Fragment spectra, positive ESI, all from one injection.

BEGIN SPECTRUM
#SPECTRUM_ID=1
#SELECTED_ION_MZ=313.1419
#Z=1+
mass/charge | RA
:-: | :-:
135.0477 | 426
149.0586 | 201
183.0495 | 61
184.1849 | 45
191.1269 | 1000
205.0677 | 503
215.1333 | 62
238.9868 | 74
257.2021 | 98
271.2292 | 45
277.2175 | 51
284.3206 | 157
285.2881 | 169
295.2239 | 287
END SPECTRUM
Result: Best ion formula, uncertain: C19H21O4+. Elutes at 13.1 min.

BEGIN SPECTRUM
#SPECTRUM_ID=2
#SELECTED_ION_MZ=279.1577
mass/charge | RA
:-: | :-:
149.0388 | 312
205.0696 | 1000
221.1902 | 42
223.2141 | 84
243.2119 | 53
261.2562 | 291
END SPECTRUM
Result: Ion formula C16H23O4+; adduct and structure open. A better scan would help confirm this. Much of the strong signal is not assigned to this ion. Elutes at 13.2 min.

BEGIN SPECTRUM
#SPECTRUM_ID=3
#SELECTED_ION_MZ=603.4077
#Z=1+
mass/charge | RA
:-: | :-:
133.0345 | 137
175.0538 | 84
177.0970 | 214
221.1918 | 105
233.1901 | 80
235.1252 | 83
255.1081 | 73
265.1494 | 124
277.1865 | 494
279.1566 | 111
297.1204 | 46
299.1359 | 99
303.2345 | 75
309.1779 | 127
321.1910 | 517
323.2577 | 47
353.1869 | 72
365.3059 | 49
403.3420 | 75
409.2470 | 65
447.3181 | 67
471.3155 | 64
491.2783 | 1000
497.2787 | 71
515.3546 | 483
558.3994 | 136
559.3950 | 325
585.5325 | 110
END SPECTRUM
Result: Best ion formula, uncertain: C32H59O10+. A better scan would help confirm this. Much of the strong signal is not assigned to this ion. Elutes at 13.4 min.

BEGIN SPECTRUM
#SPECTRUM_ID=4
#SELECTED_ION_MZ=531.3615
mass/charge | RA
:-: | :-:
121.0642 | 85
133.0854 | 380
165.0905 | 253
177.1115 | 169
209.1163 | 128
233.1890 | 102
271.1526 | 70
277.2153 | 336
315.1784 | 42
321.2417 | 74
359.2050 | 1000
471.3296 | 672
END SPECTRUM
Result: Best ion formula, uncertain: C27H51N2O8+. Confidence 0.58. Elutes at 13.5 min.
Peaks:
- m/z 121.0642 C8H9O+
- m/z 165.0905 C10H13O2+
- m/z 209.1163 C12H17O3+
- m/z 233.1890 C16H25O+
- m/z 271.1526 C14H23O5+
- m/z 277.2153 C18H29O2+
- m/z 315.1784 C16H27O6+
- m/z 321.2417 C20H33O3+
- m/z 359.2050 C18H31O7+ (C9H20N2O lost)
- m/z 471.3296 C26H47O7+ (CH4N2O lost)
Ranked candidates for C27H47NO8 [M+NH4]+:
- CC(C)(C)CC(C)(C)c1ccc(OCCOCCOCCOCCOCCOCCOC(N)=O)cc1 (in silico): 20%
- not listed: 80%

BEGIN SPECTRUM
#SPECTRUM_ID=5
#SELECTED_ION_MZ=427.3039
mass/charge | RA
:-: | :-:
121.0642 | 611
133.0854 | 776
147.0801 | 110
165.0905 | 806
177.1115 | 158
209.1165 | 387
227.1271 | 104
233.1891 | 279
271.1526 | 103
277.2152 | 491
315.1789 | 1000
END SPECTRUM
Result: [M+H]+ of C24H42O6; best candidate, uncertain: CC(C)(C)CC(C)(C)c1ccc(OCCOCCOCCOCCOCCO)cc1. Confidence 0.69. Elutes at 13.7 min.
Peaks:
- m/z 121.0642 C8H9O+
- m/z 147.0801 C10H11O+
- m/z 165.0905 C10H13O2+
- m/z 209.1165 C12H17O3+
- m/z 227.1271 C12H19O4+
- m/z 233.1891 C16H25O+ (C8H18O5 lost)
- m/z 271.1526 C14H23O5+ (C10H20O lost)
- m/z 277.2152 C18H29O2+ (C6H14O4 lost)
- m/z 315.1789 C16H27O6+ (C8H16 lost)
Ranked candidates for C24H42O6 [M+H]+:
- CC(C)(C)CC(C)(C)c1ccc(OCCOCCOCCOCCOCCO)cc1: 69%
- CCCCCC(C)(C)c1ccc(OCCOCCOCCOCCOCCO)cc1: 4%
- not listed: 27%

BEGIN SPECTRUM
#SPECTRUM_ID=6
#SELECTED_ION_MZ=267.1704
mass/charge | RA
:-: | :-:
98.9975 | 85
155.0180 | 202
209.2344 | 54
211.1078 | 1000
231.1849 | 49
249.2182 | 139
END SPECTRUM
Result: [M+H]+ of C12H27O4P; a weak lead is Tributyl phosphate, CCCCOP(=O)(OCCCC)OCCCC or something close to it. Confidence 0.60. Elutes at 13.6 min.
Peaks:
- m/z 211.1078 C8H20O4P+ (C4H8 lost)
Ranked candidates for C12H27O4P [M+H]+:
- Tributyl phosphate, CCCCOP(=O)(OCCCC)OCCCC: 39%
- Triisobutyl phosphate, CC(C)COP(=O)(OCC(C)C)OCC(C)C: 8%
- not listed: 53%

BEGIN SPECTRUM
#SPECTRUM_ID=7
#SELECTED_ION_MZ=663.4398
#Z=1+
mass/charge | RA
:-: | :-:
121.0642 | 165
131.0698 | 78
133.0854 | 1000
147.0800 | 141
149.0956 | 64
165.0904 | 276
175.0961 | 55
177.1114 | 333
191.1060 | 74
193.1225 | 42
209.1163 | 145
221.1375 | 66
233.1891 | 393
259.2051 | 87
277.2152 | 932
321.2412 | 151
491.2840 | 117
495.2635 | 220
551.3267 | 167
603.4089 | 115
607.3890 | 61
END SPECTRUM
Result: By mass alone: 149.0956 C10H13O+, 133.0854 C6H13O3+, 131.0698 C6H11O3+, 121.0642 C8H9O+. Ranked ion formulas (unconfirmed): C33H63N2O11+ (score 0.19, explains 95%). Elutes at 13.0 min.

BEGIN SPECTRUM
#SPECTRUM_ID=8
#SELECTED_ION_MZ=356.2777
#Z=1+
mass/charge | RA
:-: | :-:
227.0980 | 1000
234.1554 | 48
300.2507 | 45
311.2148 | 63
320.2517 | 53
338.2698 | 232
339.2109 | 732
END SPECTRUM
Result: Best ion formula, uncertain: C20H38NO4+. A better scan would help confirm this. Much of the strong signal is not assigned to this ion. Elutes at 13.2 min.

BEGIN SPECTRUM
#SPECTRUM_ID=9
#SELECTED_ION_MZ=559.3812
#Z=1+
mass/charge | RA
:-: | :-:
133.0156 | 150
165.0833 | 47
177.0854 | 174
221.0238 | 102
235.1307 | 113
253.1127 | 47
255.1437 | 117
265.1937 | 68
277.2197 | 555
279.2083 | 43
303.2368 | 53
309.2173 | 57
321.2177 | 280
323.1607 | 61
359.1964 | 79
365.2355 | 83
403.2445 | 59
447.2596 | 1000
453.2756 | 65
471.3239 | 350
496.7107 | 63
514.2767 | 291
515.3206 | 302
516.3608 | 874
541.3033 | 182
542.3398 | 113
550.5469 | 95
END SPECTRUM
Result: Ion formula C30H55O9+; adduct and structure open. A better scan would help confirm this. Elutes at 13.3 min.

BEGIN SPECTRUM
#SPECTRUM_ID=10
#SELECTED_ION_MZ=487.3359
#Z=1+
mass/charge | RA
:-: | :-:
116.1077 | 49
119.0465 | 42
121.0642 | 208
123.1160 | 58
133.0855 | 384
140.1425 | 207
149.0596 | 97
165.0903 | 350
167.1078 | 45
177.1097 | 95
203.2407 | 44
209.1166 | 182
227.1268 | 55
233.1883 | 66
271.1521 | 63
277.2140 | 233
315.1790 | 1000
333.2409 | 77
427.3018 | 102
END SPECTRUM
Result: By mass alone: 140.1425 C9H18N+, 133.0855 C6H13O3+, 123.1160 C9H15+, 121.0642 C8H9O+. Ranked ion formulas (unconfirmed): C25H47N2O7+ (score 0.38, explains 67%). Elutes at 13.4 min.

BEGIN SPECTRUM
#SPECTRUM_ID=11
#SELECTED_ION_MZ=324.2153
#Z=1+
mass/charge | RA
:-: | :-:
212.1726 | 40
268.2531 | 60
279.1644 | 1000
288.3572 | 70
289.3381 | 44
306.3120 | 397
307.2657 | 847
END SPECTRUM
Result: Best ion formula, uncertain: C18H30NO4+. Much of the strong signal is not assigned to this ion. Elutes at 14.2 min.

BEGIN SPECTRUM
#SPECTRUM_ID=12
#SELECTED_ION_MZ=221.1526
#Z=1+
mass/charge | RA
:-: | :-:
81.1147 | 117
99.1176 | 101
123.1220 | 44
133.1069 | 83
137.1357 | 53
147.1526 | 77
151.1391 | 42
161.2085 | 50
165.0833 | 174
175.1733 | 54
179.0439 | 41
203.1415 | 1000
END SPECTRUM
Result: Neutral losses: H2O to 203.1415. Ranked ion formulas (unconfirmed): C14H21O2+ (score 0.11, explains 0%). Elutes at 13.4 min.

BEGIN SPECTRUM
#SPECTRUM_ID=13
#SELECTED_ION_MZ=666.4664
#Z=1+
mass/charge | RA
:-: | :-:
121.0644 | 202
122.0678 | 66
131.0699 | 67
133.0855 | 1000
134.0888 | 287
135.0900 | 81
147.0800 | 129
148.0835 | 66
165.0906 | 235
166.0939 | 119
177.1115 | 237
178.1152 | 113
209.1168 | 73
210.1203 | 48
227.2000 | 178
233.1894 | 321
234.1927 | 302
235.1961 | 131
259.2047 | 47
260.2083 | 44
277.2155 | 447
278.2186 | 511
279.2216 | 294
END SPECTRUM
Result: Best ion formula, uncertain: C34H66NO11+. What was isolated is the M+2 isotope of that ion. Confidence 0.68. Elutes at 13.1 min.

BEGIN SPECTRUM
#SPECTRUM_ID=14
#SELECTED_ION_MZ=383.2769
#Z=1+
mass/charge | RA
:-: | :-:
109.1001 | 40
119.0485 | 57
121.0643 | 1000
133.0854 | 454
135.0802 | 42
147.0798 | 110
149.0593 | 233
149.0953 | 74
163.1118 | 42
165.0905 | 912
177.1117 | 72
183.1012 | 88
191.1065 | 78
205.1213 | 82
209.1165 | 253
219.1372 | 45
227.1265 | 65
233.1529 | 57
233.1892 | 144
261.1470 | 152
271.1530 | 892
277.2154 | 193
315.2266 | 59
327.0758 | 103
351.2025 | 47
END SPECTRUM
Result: Likely Triton X-45(n=4), CC(C)(C)CC(C)(C)c1ccc(OCCOCCOCCOCCO)cc1 (C22H38O5, [M+H]+). Likely class: Benzene and substituted derivatives. Confidence 0.75. Elutes at 14.2 min.
Peaks:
- m/z 109.1001 C8H13+
- m/z 119.0485 C8H7O+
- m/z 121.0643 C8H9O+
- m/z 135.0802 C9H11O+
- m/z 147.0798 C10H11O+
- m/z 149.0593 C9H9O2+
- m/z 149.0953 C10H13O+
- m/z 163.1118 C11H15O+
- m/z 165.0905 C10H13O2+
- m/z 183.1012 C10H15O3+
- m/z 191.1065 C12H15O2+ (C10H24O3 lost)
- m/z 205.1213 C13H17O2+ (C9H22O3 lost)
- m/z 209.1165 C12H17O3+ (C10H22O2 lost)
- m/z 227.1265 C12H19O4+ (C10H20O lost)
- m/z 233.1892 C16H25O+ (*CCOc1ccc(C(C)(C)CC(C)(C)C)cc1)
- m/z 271.1530 C14H23O5+ (*c1ccc(OCCOCCOCCOCCO)cc1)
- m/z 277.2154 C18H29O2+ (*CCOCCOc1ccc(C(C)(C)CC(C)(C)C)cc1)
Ranked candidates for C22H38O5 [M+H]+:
- Triton X-45(n=4), CC(C)(C)CC(C)(C)c1ccc(OCCOCCOCCOCCO)cc1: 75%
- not listed: 25%

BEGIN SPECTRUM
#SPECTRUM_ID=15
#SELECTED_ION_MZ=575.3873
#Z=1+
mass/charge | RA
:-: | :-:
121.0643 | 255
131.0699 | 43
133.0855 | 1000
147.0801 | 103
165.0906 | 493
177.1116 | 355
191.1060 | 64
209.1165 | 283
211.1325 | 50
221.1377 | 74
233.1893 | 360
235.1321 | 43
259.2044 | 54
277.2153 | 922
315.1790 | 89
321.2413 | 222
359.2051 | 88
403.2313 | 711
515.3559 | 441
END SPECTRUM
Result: By mass alone: 165.0906 C10H13O2+, 133.0855 C6H13O3+, 121.0643 C8H9O+. Elutes at 13.2 min.

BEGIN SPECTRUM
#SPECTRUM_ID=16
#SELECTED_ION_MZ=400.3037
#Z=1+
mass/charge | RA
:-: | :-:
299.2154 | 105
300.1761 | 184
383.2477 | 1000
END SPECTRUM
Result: Ion formula C22H42NO5+; adduct and structure open. A better scan would help confirm this. Much of the strong signal is not assigned to this ion. Elutes at 13.8 min.

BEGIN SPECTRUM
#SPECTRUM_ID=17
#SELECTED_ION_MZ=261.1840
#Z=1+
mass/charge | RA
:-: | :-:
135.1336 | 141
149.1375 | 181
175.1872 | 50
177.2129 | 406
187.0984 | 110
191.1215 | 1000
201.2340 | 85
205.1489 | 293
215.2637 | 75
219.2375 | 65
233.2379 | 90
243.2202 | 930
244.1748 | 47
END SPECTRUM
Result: Ion formula C17H25O2+; adduct and structure open. A better scan would help confirm this. Much of the strong signal is not assigned to this ion. Elutes at 13.2 min.

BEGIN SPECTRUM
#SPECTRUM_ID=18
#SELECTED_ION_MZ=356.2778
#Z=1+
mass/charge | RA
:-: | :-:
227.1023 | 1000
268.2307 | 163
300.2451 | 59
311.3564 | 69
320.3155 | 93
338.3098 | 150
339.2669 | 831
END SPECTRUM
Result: Ion formula C20H38NO4+; adduct and structure open. A better scan would help confirm this. Much of the strong signal is not assigned to this ion. Elutes at 14.2 min.

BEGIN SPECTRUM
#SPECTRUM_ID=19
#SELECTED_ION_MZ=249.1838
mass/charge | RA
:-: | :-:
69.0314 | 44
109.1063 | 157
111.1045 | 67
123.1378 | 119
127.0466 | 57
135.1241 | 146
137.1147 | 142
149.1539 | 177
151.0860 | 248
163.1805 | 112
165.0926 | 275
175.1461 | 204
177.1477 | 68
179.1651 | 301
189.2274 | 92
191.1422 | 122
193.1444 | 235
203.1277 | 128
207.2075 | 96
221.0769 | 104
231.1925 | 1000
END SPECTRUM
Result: Best ion formula, uncertain: C16H25O2+. A better scan would help confirm this. Much of the strong signal is not assigned to this ion. Elutes at 14.1 min.

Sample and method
Source: Homo sapiens
Instrument: LTQ Orbitrap Velos
Study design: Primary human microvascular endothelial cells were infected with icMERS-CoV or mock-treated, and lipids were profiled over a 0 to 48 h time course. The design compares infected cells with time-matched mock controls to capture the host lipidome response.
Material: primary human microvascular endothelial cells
Treatment: icMERS-CoV infection
Extract: MPLEx chloroform phase (lipids)
Time: 24 h
Method: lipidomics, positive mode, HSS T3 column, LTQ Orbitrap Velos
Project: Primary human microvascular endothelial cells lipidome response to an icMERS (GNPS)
